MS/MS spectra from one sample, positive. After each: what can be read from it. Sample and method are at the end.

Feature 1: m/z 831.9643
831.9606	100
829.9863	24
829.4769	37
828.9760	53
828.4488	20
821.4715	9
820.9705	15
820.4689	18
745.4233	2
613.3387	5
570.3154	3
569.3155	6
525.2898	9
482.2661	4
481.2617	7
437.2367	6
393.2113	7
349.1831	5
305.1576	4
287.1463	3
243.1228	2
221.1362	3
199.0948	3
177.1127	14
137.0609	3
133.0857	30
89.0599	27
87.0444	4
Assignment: Fragments with one fitting formula: 89.0599 C4H9O2+, 87.0444 C4H7O2+. Possible markers: 89.0599 (polyethylene glycol unit). Observed at 219 s.

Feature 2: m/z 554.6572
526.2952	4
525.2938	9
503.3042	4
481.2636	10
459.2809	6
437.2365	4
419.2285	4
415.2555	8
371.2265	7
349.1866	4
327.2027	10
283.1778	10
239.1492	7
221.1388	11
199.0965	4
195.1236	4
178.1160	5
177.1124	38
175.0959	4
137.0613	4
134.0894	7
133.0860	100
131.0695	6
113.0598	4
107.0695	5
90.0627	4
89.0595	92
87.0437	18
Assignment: Fragments with one fitting formula: 89.0595 C4H9O2+, 87.0437 C4H7O2+. Possible markers: 89.0595 (polyethylene glycol unit). Observed at 219 s.

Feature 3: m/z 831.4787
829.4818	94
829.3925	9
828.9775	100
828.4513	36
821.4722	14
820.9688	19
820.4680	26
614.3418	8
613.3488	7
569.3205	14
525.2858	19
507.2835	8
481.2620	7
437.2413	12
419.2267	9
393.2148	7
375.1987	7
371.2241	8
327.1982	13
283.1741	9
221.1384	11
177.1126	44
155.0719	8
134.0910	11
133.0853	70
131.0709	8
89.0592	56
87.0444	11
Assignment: Fragments with one fitting formula: 89.0592 C4H9O2+, 87.0444 C4H7O2+. Possible markers: 89.0592 (polyethylene glycol unit). Observed at 220 s.

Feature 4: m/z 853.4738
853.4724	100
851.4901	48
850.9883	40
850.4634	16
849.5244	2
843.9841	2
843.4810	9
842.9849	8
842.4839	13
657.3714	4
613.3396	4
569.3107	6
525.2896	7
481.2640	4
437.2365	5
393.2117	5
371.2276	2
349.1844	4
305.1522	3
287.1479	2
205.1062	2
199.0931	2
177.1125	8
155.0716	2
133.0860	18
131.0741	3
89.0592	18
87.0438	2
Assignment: Fragments with one fitting formula: 89.0592 C4H9O2+. Possible markers: 89.0592 (polyethylene glycol unit). Observed at 220 s.

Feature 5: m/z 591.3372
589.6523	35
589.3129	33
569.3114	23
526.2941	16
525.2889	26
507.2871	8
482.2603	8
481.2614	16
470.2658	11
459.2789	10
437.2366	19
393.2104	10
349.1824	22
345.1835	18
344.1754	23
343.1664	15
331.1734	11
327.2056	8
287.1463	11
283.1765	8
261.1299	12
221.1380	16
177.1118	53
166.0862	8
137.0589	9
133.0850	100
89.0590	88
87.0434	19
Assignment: Fragments with one fitting formula: 166.0862 C9H12NO2+. Observed at 223 s.

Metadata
Organism or sample type: Homo sapiens
MS platform: maXis impact HD
Material: stool (fecal swab)
Extract: 90% ethanol-water
Method: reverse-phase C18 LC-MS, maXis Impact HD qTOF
Data set: American Gut Phase 1 - Metabolomics
Tags: human, stool, fecal, metabolome
Accession: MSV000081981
